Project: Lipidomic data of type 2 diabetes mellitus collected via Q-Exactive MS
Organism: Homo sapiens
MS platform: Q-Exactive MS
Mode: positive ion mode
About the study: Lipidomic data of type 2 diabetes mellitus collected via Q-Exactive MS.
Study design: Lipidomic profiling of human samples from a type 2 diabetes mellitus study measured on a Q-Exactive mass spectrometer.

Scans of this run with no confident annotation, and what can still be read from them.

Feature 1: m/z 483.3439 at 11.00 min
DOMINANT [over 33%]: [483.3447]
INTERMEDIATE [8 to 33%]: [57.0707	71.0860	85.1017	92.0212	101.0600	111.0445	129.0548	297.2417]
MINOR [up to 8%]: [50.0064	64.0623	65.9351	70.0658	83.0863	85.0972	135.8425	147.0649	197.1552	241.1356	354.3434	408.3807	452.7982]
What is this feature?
Fragments with one fitting formula: 129.0548 C6H9O3+, 111.0445 C6H7O2+, 101.0600 C5H9O2+, 85.1017 C6H13+, 71.0860 C5H11+, 70.0658 C4H8N+.

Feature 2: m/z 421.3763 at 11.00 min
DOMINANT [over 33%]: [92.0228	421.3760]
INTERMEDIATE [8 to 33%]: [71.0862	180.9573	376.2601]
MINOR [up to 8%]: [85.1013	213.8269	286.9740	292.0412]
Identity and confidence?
Fragments with one fitting formula: 85.1013 C6H13+, 71.0862 C5H11+.

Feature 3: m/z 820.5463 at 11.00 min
DOMINANT [over 33%]: [86.0969 [C5H12N+]	92.0193	146.9812 [C2H5NaO4P+]	184.0727 [C9H12O4+•]	637.4809	820.5469 [C44H80NNaO9P+ precursor]]
INTERMEDIATE [8 to 33%]: [124.9995	489.2400 [C25H39NaO6P+]	761.4692]
MINOR [up to 8%]: [71.0735	85.9030	91.0549 [C7H7+]	133.1010 [C10H13+]	292.0661	443.4382	501.4810	543.0684	699.9979]
What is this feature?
Likely formula C44H80NO9P ([M+Na]+, ion C44H80NNaO9P+). (p = 0.74)

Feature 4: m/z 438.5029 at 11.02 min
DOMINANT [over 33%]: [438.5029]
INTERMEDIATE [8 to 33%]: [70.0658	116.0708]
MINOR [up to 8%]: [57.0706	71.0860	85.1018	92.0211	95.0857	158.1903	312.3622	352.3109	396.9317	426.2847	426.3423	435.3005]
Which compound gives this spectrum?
Best ion formula, uncertain: C30H64N+.

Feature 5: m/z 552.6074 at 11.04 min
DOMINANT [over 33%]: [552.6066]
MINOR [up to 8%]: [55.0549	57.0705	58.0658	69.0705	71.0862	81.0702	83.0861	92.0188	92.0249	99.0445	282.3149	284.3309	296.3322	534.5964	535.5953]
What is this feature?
Likely formula C37H77NO ([M+H]+, ion C37H78NO+).

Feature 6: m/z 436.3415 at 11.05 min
DOMINANT [over 33%]: [149.0229 [C8H5O3+]]
INTERMEDIATE [8 to 33%]: [57.0706 [C4H9+]	71.0861 [C5H11+]	167.0336 [C8H7O4+]]
MINOR [up to 8%]: [89.0602	194.0128	195.1229	279.1593 [C16H23O4+]	325.0812	327.6984	376.2574]
What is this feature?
Likely formula C26H42O4 ([M+NH4]+, ion C26H46NO4+). (p = 0.90).
Structure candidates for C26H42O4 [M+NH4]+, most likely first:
Dinonyl phthalate, CCCCCCCCCOC(=O)c1ccccc1C(=O)OCCCCCCCCC: 11%
Octyl decyl phthalate, CCCCCCCCCCOC(=O)c1ccccc1C(=O)OCCCCCCCC: 5%
1-O-heptyl 2-O-undecyl benzene-1,2-dicarboxylate, CCCCCCCCCCCOC(=O)c1ccccc1C(=O)OCCCCCCC: 4%
bis(2-ethylheptyl) benzene-1,2-dicarboxylate, CCCCCC(CC)COC(=O)c1ccccc1C(=O)OCC(CC)CCCCC: 3%
none of these: 77%

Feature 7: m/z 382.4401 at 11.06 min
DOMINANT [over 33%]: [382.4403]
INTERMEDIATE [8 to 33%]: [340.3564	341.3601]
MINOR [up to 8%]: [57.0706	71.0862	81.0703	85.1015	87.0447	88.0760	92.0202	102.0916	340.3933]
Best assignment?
Best ion formula, uncertain: C26H56N+. This scan alone may not settle the call.

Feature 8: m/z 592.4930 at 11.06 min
DOMINANT [over 33%]: [67.0549 [C5H7+]	81.0704 [C6H9+]	95.0860 [C7H11+]	109.1012 [C8H13+]	279.2317 [C18H31O2+]]
INTERMEDIATE [8 to 33%]: [69.0705 [C5H9+]	79.0547 [C6H7+]	83.0859 [C6H11+]	92.0195	92.0248	93.0703 [C7H9+]	97.1017 [C7H13+]	107.0857 [C8H11+]	116.9682	121.1012 [C9H13+]	123.1165 [C9H15+]	131.0702 [C6H11O3+]	131.0854 [C10H11+]	135.1170 [C10H15+]	137.1324 [C10H17+]	261.2215 [C18H29O+]	398.3601	529.4606	557.4523]
MINOR [up to 8%]: [145.1005	173.1317	297.2418	308.9106]
Best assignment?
Likely formula C36H62O5 ([M+NH4]+, ion C36H66NO5+). (p = 0.86)
